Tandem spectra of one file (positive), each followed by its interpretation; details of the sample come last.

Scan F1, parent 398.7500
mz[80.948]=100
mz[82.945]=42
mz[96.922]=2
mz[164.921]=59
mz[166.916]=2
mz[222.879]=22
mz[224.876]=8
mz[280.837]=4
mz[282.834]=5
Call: Reads as inorganic or metal-containing ion. (p = 0.80). RT 0.3 min.

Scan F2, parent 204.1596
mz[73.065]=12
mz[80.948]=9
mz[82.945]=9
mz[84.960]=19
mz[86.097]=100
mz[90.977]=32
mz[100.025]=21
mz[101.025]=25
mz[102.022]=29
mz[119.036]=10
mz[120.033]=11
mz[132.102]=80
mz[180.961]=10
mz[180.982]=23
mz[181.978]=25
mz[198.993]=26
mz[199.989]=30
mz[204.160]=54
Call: Composition C10H22NO3+; not identified further. A better scan would help confirm this. RT 0.4 min.

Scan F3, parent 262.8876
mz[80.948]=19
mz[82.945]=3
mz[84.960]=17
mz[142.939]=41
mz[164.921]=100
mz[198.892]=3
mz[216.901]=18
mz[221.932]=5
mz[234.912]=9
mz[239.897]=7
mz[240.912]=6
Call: Reads as inorganic or metal-containing ion. (p = 0.80). RT 0.4 min.

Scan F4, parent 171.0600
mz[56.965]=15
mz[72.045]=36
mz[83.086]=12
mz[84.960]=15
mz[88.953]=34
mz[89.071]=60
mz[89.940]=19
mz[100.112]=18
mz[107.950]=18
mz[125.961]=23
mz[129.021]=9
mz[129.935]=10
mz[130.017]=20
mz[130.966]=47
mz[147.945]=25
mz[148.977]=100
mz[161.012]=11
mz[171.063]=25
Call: Low-mass fragments fit 83.086 C6H11+, 72.045 C3H6NO+. RT 0.6 min.

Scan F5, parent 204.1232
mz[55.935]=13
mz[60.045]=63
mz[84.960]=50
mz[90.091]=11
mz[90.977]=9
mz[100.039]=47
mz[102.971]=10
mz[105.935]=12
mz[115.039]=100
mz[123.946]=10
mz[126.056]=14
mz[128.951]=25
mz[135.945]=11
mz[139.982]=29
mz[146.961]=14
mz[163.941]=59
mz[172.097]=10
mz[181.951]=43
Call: Composition C9H18NO4+; not identified further. Some main peaks are unassigned, so the spectrum may be mixed. RT 1.2 min.

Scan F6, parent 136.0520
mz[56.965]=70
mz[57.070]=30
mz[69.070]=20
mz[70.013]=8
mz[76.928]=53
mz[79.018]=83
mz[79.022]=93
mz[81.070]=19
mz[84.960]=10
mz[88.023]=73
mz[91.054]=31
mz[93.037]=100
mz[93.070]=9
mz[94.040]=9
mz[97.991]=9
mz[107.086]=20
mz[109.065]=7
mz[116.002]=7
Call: Low-mass fragments fit 91.054 C7H7+, 79.018 C5H3O+, 69.070 C5H9+, 57.070 C4H9+. Often a marker: 91.054 (benzyl or tropylium); isomers are possible. RT 1.6 min.

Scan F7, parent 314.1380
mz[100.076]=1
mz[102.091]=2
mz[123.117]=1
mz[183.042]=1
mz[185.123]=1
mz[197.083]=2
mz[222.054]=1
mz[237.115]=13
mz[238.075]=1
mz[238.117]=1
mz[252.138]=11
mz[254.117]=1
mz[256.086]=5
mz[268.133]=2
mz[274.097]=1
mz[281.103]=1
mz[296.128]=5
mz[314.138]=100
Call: Best ion formula, uncertain: C18H20NO4+. (p = 0.64). RT 1.9 min.
Ranked candidates for C18H19NO4 [M+H]+: CC(C)=C(C(=O)O)C(=Cc1c(C)n(C)c2ccccc12)C(=O)O: 0.17; something else: 0.83
Peaks: 100.076 C5H10NO+; 102.091 C5H12NO+; 123.117 C9H15+; 197.083 C13H11NO+•; 237.115 C16H15NO+•; 252.138 C17H18NO+ (loss of CH2O3); 254.117 C16H16NO2+ (loss of C2H4O2); 268.133 C17H18NO2+ (loss of CH2O2); 296.128 C18H18NO3+ (loss of H2O); 314.138 C18H20NO4+ (precursor)

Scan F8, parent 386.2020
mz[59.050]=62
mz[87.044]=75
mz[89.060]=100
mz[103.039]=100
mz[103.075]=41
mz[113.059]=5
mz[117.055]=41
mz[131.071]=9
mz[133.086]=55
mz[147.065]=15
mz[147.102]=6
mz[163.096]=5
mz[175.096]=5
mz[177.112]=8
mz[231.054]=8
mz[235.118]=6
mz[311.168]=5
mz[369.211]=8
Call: Likely magnesium adduct ion: MgC17H32NO7+. (p = 0.61). RT 2.0 min.

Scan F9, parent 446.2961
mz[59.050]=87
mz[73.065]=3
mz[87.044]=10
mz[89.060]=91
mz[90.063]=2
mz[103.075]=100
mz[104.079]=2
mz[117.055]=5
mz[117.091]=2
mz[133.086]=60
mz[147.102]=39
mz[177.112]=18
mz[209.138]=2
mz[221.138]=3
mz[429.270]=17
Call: Likely nonaethylene glycol monomethyl ether, COCCOCCOCCOCCOCCOCCOCCOCCOCCO (C19H40O10, [M+NH4]+). Likely class: Organooxygen compounds. (p = 0.74). RT 2.1 min.
Ranked candidates for C19H40O10 [M+NH4]+: nonaethylene glycol monomethyl ether, COCCOCCOCCOCCOCCOCCOCCOCCOCCO: 0.74; something else: 0.26
Peaks: 59.050 C3H7O+; 87.044 C4H7O2+; 89.060 C4H9O2+; 103.075 C5H11O2+ from *CCOCCOC; 117.055 C5H9O3+; 133.086 C6H13O3+; 147.102 C7H15O3+ from *CCOCCOCCOC; 177.112 C8H17O4+; 429.270 C19H41O10+ (loss of NH3)

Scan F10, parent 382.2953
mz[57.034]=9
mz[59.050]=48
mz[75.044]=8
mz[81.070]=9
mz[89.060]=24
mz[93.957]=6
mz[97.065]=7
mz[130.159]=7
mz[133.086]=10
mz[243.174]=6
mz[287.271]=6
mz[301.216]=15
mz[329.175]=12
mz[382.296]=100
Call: Best ion formula, uncertain: C22H40NO4+. (p = 0.72). RT 2.4 min.
Peaks: 57.034 C3H5O+; 59.050 C3H7O+; 75.044 C3H7O2+; 81.070 C6H9+; 97.065 C6H9O+; 130.159 C8H20N+; 301.216 C20H29O2+ (loss of C2H11NO2); 382.296 C22H40NO4+ (precursor)

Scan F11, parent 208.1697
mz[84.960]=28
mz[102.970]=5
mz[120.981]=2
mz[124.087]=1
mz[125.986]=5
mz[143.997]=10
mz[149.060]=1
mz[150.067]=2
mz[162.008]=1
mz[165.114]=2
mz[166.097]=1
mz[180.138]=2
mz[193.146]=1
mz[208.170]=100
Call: Best ion formula, uncertain: C13H22NO+. This ion alone may not settle the call. RT 2.4 min.

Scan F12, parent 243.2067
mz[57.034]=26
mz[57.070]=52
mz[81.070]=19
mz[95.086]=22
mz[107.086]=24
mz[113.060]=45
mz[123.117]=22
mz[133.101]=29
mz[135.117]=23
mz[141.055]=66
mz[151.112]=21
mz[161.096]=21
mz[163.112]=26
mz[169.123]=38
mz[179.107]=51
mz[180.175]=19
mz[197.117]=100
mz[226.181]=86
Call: Ion C13H27N2O2+, likely [M+H]+ of C13H26N2O2; structure open. Likely class: Fatty Acyls. A better scan would help confirm this. (p = 0.83). RT 2.7 min.
Ranked candidates for C13H26N2O2 [M+H]+: tridecanediamide, NC(=O)CCCCCCCCCCCC(N)=O: 0.35; something else: 0.65
Peaks: 57.034 C3H5O+; 57.070 C4H9+; 81.070 C6H9+; 95.086 C7H11+; 107.086 C8H11+; 113.060 C6H9O2+; 123.117 C9H15+; 133.101 C10H13+; 135.117 C10H15+; 151.112 C10H15O+ (loss of C3H12N2O); 169.123 C10H17O2+ (loss of C3H10N2); 180.175 C12H22N+ (loss of CH5NO2); 226.181 C13H24NO2+ (loss of NH3)

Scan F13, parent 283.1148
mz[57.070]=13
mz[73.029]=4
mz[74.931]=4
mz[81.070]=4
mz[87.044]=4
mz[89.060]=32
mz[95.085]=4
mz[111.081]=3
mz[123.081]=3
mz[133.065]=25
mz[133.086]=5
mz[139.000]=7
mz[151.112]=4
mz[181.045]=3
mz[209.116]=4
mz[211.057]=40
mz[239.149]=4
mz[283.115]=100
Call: Best ion formula, uncertain: C12H20NaO6+. (p = 0.59). RT 2.9 min.
Peaks: 57.070 C4H9+; 73.029 C3H5O2+; 81.070 C6H9+; 87.044 C4H7O2+; 89.060 C4H9O2+; 95.085 C7H11+; 111.081 C7H11O+; 123.081 C8H11O+; 133.065 C9H9O+; 133.086 C6H13O3+; 139.000 C4H4NaO4+; 151.112 C10H15O+; 209.116 C10H18NaO3+ (loss of C2H2O3); 211.057 C8H12NaO5+ (loss of C4H8O); 283.115 C12H20NaO6+ (precursor)

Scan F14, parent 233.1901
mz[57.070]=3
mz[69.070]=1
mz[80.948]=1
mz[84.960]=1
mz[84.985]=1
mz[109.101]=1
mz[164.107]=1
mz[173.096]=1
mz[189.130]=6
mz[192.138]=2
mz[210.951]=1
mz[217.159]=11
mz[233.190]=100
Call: Best ion formula, uncertain: C16H25O+. (p = 0.75). RT 3.0 min.
Peaks: 57.070 C4H9+; 69.070 C5H9+; 109.101 C8H13+; 217.159 C15H21O+ (loss of CH4); 233.190 C16H25O+ (precursor)

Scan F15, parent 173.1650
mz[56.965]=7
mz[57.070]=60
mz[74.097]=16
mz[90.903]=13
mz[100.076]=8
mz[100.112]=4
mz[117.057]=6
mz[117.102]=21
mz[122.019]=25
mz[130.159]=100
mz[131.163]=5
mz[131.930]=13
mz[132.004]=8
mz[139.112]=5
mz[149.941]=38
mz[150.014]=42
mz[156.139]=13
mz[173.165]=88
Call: Tentatively 1,1-dibutylurea, CCCCN(CCCC)C(N)=O or a related isomer (C9H20N2O, [M+H]+). Likely class: Organic carbonic acids and derivatives. (p = 0.51). RT 3.0 min.
Ranked candidates for C9H20N2O [M+H]+: 1,1-dibutylurea, CCCCN(CCCC)C(N)=O: 0.23; something else: 0.77
Peaks: 57.070 C4H9+; 74.097 C4H12N+ (loss of C5H9NO); 100.076 C5H10NO+ (loss of C4H11N); 100.112 C6H14N+ (loss of C3H7NO); 117.102 C5H13N2O+ (loss of C4H8); 130.159 C8H20N+ (loss of HNCO); 156.139 C9H18NO+ (loss of NH3); 173.165 C9H21N2O+ (precursor)

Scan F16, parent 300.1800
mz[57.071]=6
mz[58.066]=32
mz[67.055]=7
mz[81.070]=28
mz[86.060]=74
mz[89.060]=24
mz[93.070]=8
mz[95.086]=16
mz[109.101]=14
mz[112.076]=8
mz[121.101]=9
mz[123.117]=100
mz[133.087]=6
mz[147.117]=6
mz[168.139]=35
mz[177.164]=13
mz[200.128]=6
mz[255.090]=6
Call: Best ion formula, uncertain: C15H26NO5+. (p = 0.81). RT 3.0 min.
Peaks: 57.071 C4H9+; 58.066 C3H8N+; 67.055 C5H7+; 81.070 C6H9+; 86.060 C4H8NO+; 89.060 C4H9O2+; 93.070 C7H9+; 95.086 C7H11+; 109.101 C8H13+; 112.076 C6H10NO+; 121.101 C9H13+; 123.117 C9H15+; 133.087 C6H13O3+; 147.117 C11H15+; 168.139 C10H18NO+; 177.164 C13H21+; 200.128 C10H18NO3+

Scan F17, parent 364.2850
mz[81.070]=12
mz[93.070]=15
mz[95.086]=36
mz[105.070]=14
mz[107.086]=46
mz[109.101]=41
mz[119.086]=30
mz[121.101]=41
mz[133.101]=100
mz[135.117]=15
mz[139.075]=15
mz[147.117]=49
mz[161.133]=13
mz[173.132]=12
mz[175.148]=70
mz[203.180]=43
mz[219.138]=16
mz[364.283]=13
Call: Ion C22H38NO3+, likely [M+NH4]+ of C22H34O3; structure open. (p = 0.83). RT 3.1 min.
Peaks: 81.070 C6H9+; 93.070 C7H9+; 95.086 C7H11+; 105.070 C8H9+; 107.086 C8H11+; 109.101 C8H13+; 119.086 C9H11+; 121.101 C9H13+; 133.101 C10H13+; 135.117 C10H15+; 139.075 C8H11O2+; 147.117 C11H15+; 161.133 C12H17+; 173.132 C13H17+; 175.148 C13H19+; 203.180 C15H23+; 219.138 C14H19O2+; 364.283 C22H38NO3+ (precursor)

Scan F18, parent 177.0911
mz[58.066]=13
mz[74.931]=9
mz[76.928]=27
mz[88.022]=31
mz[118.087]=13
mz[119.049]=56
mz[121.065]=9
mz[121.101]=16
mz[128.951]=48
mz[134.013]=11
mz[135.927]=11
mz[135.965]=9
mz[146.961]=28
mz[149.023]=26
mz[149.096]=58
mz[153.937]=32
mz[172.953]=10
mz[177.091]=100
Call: Composition C11H13O2+; not identified further. RT 3.2 min.

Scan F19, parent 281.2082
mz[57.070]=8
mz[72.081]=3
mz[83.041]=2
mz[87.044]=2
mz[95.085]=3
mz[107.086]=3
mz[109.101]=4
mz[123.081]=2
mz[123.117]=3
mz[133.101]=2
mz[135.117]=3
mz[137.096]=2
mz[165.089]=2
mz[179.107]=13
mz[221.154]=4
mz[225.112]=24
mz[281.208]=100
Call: Low-mass fragments fit 87.044 C4H7O2+, 72.081 C4H10N+, 57.070 C4H9+. RT 3.3 min.

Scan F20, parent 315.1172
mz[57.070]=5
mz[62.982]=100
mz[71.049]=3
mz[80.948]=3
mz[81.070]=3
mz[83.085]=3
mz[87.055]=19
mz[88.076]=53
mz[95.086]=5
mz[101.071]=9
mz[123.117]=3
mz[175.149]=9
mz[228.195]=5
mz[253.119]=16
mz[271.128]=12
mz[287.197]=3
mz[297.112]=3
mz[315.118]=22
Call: Neutral losses: CO2 to 271.128. Low-mass fragments fit 101.071 C4H9N2O+, 95.086 C7H11+, 88.076 C4H10NO+, 87.055 C3H7N2O+. RT 3.3 min.

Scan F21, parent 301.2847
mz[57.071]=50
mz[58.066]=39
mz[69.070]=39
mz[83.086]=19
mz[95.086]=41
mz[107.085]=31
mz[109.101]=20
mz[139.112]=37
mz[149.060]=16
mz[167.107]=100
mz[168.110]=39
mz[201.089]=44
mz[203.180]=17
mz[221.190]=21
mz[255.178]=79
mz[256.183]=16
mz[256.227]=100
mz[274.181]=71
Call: Best ion formula, uncertain: C17H37N2O2+. (p = 0.63). RT 3.8 min.
Peaks: 57.071 C4H9+; 58.066 C3H8N+; 69.070 C5H9+; 83.086 C6H11+; 95.086 C7H11+; 107.085 C8H11+; 109.101 C8H13+; 139.112 C9H15O+; 256.227 C15H30NO2+ (loss of C2H7N)

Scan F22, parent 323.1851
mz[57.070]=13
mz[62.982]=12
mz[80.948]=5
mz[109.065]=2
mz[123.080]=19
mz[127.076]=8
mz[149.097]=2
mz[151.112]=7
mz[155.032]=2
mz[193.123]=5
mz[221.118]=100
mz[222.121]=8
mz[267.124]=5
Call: Ion C18H27O5+, likely [M+H]+ of C18H26O5; structure open. (p = 0.78). RT 4.0 min.
Peaks: 57.070 C4H9+; 123.080 C8H11O+; 127.076 C7H11O2+; 151.112 C10H15O+; 193.123 C12H17O2+; 221.118 C13H17O3+; 267.124 C14H19O5+ (loss of C4H8)

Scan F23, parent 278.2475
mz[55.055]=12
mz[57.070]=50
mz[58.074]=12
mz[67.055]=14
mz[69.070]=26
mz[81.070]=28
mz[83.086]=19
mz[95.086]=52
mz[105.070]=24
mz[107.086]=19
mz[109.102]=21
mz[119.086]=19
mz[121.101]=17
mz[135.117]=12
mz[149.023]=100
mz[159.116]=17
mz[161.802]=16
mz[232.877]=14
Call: Best ion formula, uncertain: C18H32NO+. (p = 0.83). RT 4.0 min.
Peaks: 55.055 C4H7+; 57.070 C4H9+; 67.055 C5H7+; 69.070 C5H9+; 81.070 C6H9+; 83.086 C6H11+; 95.086 C7H11+; 105.070 C8H9+; 107.086 C8H11+; 109.102 C8H13+; 119.086 C9H11+; 121.101 C9H13+; 135.117 C10H15+

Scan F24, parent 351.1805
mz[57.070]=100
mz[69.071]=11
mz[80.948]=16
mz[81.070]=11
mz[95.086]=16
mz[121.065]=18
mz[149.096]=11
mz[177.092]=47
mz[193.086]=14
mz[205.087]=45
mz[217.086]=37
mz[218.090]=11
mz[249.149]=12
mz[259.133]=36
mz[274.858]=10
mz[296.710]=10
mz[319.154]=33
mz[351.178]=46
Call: Best ion formula, uncertain: C19H27O6+. (p = 0.58). RT 4.1 min.
Peaks: 57.070 C4H9+; 69.071 C5H9+; 81.070 C6H9+; 95.086 C7H11+; 121.065 C8H9O+; 149.096 C10H13O+; 177.092 C11H13O2+; 193.086 C11H13O3+; 205.087 C12H13O3+; 217.086 C13H13O3+; 249.149 C15H21O3+; 259.133 C16H19O3+ (loss of C3H8O3); 319.154 C18H23O5+ (loss of CH4O); 351.178 C19H27O6+ (precursor)

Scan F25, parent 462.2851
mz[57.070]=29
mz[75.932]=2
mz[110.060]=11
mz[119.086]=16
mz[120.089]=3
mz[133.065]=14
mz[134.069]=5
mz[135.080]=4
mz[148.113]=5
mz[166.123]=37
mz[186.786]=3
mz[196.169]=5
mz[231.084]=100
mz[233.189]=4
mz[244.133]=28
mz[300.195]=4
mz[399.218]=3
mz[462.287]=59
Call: Composition C26H40NO6+; not identified further. A better scan would help confirm this. (p = 0.95). RT 4.1 min.
Peaks: 57.070 C4H9+; 110.060 C6H8NO+; 119.086 C9H11+; 133.065 C9H9O+; 135.080 C9H11O+; 148.113 C10H14N+; 166.123 C10H16NO+; 244.133 C15H18NO2+; 300.195 C19H26NO2+; 462.287 C26H40NO6+ (precursor)

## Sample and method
Source given for the study: environmental samples
Mass spectrometer: Q Exactive
Preparation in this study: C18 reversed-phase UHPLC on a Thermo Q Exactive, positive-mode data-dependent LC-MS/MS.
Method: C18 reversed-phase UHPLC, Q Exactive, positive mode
Dataset: EMP 500 Metabolomics
MassIVE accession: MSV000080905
